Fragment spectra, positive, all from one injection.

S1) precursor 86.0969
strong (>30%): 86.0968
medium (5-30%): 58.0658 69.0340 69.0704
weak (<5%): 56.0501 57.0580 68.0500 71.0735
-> Mass differences fit NH3 to 69.0704, C2H4 to 58.0658. Formula: undetermined. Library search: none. Observed at 1839 s.

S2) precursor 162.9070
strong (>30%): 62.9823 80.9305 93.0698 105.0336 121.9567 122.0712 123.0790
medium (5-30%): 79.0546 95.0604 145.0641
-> Formula: undetermined. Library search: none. Observed at 1839 s.

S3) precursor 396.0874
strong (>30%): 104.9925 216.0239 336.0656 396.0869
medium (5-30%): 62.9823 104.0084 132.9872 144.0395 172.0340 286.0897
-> Mass differences fit C2H4O2 to 336.0656, C6H12O6 to 216.0239. Formula: undetermined. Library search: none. Observed at 1840 s.

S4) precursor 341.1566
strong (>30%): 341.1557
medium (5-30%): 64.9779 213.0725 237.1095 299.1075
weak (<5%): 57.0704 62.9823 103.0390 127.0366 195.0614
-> By mass alone: 103.0390 C4H7O3+, 57.0704 C4H9+. Formula: undetermined. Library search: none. Observed at 1841 s.

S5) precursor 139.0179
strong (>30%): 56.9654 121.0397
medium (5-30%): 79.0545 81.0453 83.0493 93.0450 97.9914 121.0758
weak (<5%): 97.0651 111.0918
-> Formula: undetermined. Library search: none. Observed at 1841 s.

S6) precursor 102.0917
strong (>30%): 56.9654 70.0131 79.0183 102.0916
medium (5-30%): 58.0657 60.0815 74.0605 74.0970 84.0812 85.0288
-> Best ion formula, uncertain: C5H12NO+. Much of the strong signal is not assigned to this ion. Observed at 1842 s.

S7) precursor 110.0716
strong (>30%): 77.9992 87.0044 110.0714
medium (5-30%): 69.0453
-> Likely formula C5H7N3 ([M+H]+, ion C5H8N3+). Much of the strong signal is not assigned to this ion. Observed at 1842 s.

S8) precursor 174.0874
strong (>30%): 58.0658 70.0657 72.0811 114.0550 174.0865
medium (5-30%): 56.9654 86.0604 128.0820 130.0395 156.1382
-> Best ion formula, uncertain: C6H12N3O3+. The call may need more than this one scan. Confidence 0.75. Observed at 1844 s.
Assigned peaks: 58.0658: C3H8N+; 70.0657: C4H8N+; 72.0811: C4H10N+; 86.0604: C4H8NO+ (loss of C2H4N2O2); 114.0550: C5H8NO2+ (loss of CH4N2O); 128.0820: C5H10N3O+ (loss of CH2O2); 174.0865: precursor
Possible structures for C6H11N3O3 [M+H]+ (probability): 2-oxoarginine, N=C(N)NCCCC(=O)C(=O)O: 16%; 5-(hydrazinylmethylideneamino)-2-oxopentanoic acid, NN=CNCCCC(=O)C(=O)O: 4%; none of these: 80%

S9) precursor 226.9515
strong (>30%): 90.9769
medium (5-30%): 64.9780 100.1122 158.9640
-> Reads as salt cluster ion (C3H3O6Na4+). Confidence 0.97. Observed at 1844 s.

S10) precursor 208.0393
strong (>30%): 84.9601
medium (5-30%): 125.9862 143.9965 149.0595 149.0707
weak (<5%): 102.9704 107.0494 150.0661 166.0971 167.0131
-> Reads as inorganic or metal-containing ion. Confidence 0.80. Observed at 1845 s.

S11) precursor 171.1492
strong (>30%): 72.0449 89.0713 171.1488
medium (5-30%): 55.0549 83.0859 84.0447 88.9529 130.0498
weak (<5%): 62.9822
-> Tentatively 3-Cyclohexyl-1,1-dimethylurea, CN(C)C(=O)NC1CCCCC1 (C9H18N2O, [M+H]+). Confidence 0.56. Observed at 1846 s.
Assigned peaks: 55.0549: C4H7+; 72.0449: C3H6NO+ (loss of C6H13N); 83.0859: C6H11+ (loss of C3H8N2O); 84.0447: C4H6NO+ (loss of C5H13N); 89.0713: C3H9N2O+ (loss of C6H10); 171.1488: precursor
Possible structures for C9H18N2O [M+H]+ (probability): 3-Cyclohexyl-1,1-dimethylurea, CN(C)C(=O)NC1CCCCC1: 56%; none of these: 44%

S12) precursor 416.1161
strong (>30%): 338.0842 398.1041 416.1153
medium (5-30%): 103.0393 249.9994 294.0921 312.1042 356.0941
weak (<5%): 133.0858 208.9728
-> Likely formula C15H23NO11 ([M+Na]+, ion C15H23NNaO11+). Observed at 1847 s.

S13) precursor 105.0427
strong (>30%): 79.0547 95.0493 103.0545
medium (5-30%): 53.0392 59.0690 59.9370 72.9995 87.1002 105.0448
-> Formula: undetermined. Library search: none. Observed at 1848 s.

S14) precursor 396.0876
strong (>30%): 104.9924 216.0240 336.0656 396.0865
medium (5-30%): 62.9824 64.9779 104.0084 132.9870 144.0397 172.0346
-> Mass differences fit C2H4O2 to 336.0656, C6H12O6 to 216.0240. Ranked ion formulas (unconfirmed): C14H23NO8PS+ (60% of fragment height). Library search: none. Observed at 1850 s.

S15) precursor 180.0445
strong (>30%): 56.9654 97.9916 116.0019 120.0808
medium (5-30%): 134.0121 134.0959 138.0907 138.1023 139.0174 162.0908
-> Reads as calcium adduct ion (CaC6H10N3O+). Confidence 0.77. Observed at 1850 s.

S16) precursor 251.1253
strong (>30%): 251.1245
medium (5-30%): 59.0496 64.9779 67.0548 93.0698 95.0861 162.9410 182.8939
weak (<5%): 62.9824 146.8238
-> Best ion formula, uncertain: C12H20NaO4+. The call may need more than this one scan. Confidence 0.53. Observed at 1850 s.
Assigned peaks: 59.0496: C3H7O+; 67.0548: C5H7+; 93.0698: C7H9+; 95.0861: C7H11+; 251.1245: precursor

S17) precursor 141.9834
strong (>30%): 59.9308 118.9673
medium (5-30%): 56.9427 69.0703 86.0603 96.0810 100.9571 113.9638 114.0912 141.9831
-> Reads as inorganic or metal-containing ion. A better scan would help confirm this. Confidence 0.70. Observed at 1851 s.

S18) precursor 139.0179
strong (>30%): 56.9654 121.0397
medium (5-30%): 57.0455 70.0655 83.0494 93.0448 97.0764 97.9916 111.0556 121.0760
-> Formula: undetermined. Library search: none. Observed at 1852 s.

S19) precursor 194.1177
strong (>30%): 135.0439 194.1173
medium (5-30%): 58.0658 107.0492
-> Tentatively (4-carboxyphenyl)methyl-trimethylazanium, C[N+](C)(C)Cc1ccc(C(=O)O)cc1 (C11H16NO2, [M]+). Confidence 0.58. Observed at 1852 s.
Assigned peaks: 58.0658: C3H8N+; 107.0492: C7H7O+ (loss of C4H9NO); 135.0439: C8H7O2+ (loss of C3H9N); 194.1173: precursor
Possible structures for C11H16NO2 [M]+ (probability): (4-carboxyphenyl)methyl-trimethylazanium, C[N+](C)(C)Cc1ccc(C(=O)O)cc1: 58%; (3-carboxyphenyl)methyl-trimethylazanium, C[N+](C)(C)Cc1cccc(C(=O)O)c1: 6%; none of these: 36%

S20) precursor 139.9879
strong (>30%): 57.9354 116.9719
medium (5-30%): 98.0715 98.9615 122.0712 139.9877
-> Formula: undetermined. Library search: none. Observed at 1854 s.

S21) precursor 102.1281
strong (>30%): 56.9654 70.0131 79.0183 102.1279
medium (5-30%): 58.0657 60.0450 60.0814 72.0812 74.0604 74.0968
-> Mass differences fit C2H4 to 74.0968, C3H6 to 60.0814. By mass alone: 74.0968 C4H12N+, 72.0812 C4H10N+. Formula: undetermined. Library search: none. Observed at 1854 s.

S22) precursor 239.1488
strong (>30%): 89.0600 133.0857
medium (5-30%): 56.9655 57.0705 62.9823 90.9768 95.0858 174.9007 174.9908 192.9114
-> [M+H]+ of C10H22O6; probably pentaethylene glycol, OCCOCCOCCOCCOCCO or a near isomer. Likely class: Organooxygen compounds. Confidence 0.87. Observed at 1855 s.
Assigned peaks: 57.0705: C4H9+; 89.0600: C4H9O2+; 95.0858: C7H11+; 133.0857: C6H13O3+
Possible structures for C10H22O6 [M+H]+ (probability): pentaethylene glycol, OCCOCCOCCOCCOCCO: 42%; none of these: 58%

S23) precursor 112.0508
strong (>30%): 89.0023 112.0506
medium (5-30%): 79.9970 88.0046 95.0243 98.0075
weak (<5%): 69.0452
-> Best ion formula, uncertain: C4H6N3O+. Much of the strong signal is not assigned to this ion. Observed at 1855 s.

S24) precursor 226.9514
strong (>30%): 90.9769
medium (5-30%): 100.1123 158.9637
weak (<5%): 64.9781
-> Reads as salt cluster ion (C3H3O6Na4+). Confidence 0.97. Observed at 1855 s.

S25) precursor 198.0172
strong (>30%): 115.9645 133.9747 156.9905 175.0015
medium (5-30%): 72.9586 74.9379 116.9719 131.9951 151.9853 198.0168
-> Reads as inorganic or metal-containing ion. Confidence 0.80. Observed at 1856 s.

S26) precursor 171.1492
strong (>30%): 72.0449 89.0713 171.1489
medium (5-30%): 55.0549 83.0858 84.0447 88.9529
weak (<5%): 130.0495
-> Tentatively 3-Cyclohexyl-1,1-dimethylurea, CN(C)C(=O)NC1CCCCC1 (C9H18N2O, [M+H]+). Confidence 0.56. Observed at 1857 s.
Assigned peaks: 55.0549: C4H7+; 72.0449: C3H6NO+ (loss of C6H13N); 83.0858: C6H11+ (loss of C3H8N2O); 84.0447: C4H6NO+ (loss of C5H13N); 89.0713: C3H9N2O+ (loss of C6H10); 171.1489: precursor
Possible structures for C9H18N2O [M+H]+ (probability): 3-Cyclohexyl-1,1-dimethylurea, CN(C)C(=O)NC1CCCCC1: 56%; none of these: 44%

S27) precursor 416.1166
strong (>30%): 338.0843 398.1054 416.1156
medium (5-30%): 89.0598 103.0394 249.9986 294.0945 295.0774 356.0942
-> Likely formula C15H23NO11 ([M+Na]+, ion C15H23NNaO11+). Confidence 0.75. Observed at 1858 s.
Assigned peaks: 89.0598: C4H9O2+; 103.0394: C4H7O3+; 294.0945: C12H17NNaO6+; 338.0843: C13H17NNaO8+ (loss of C2H6O3); 398.1054: C15H21NNaO10+ (loss of H2O); 416.1156: precursor
Possible structures for C15H23NO11 [M+Na]+ (probability): CC(=O)NC1C(O)CC(O)(C(=O)O)OC1C(OC(C)=O)C(O)COC(C)=O: 13%; CC(=O)NC1C(O)CC(O)(C(=O)O)OC1C(O)C(COC(C)=O)OC(C)=O: 8%; CC(=O)NC(C(O)CC(=O)C(=O)O)C(O)C(OC(C)=O)C(O)COC(C)=O: 4%; CC(=O)NC1C(OC(C)=O)CC(O)(C(=O)O)OC1C(O)C(O)COC(C)=O (in silico): 3%; none of these: 72%

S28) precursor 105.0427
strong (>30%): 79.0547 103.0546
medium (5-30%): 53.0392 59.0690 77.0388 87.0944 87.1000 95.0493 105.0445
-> Formula: undetermined. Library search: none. Observed at 1859 s.

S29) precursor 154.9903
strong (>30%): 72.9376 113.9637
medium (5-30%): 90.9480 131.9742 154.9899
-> Reads as inorganic or metal-containing ion. Confidence 0.80. Observed at 1860 s.

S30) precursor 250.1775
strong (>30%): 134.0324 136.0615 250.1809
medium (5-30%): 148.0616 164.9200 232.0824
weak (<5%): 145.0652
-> By mass alone: 148.0616 C6H6N5+, 136.0615 C5H6N5+. Formula: undetermined. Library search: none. Observed at 1860 s.

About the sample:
Mass spectrometer: Q Exactive Plus
Sample: method: C8 reverse phase, positive mode ddMS2, Q Exactive Plus; run type: blank
Title: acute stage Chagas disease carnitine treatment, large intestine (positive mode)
